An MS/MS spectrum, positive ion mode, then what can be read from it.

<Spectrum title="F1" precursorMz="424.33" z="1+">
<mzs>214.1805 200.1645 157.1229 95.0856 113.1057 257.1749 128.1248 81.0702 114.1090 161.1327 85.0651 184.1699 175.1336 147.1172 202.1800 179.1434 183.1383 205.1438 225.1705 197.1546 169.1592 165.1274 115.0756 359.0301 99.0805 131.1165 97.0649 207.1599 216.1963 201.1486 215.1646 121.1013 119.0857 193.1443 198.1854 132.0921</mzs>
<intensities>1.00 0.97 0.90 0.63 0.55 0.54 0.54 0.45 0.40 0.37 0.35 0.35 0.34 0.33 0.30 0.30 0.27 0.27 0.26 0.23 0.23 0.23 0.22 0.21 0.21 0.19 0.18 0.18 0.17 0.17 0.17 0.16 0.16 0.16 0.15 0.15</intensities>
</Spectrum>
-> By mass alone: 169.1592 C11H21O+, 165.1274 C11H17O+, 161.1327 C12H17+, 157.1229 C9H17O2+, 147.1172 C11H15+, 121.1013 C9H13+, 119.0857 C9H11+, 115.0756 C6H11O2+, 99.0805 C6H11O+, 97.0649 C6H9O+, 95.0856 C7H11+, 85.0651 C5H9O+, 81.0702 C6H9+. No confident formula. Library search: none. Retention 548 s.

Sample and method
Source given for the study: environmental samples
MS platform: Q Exactive
Study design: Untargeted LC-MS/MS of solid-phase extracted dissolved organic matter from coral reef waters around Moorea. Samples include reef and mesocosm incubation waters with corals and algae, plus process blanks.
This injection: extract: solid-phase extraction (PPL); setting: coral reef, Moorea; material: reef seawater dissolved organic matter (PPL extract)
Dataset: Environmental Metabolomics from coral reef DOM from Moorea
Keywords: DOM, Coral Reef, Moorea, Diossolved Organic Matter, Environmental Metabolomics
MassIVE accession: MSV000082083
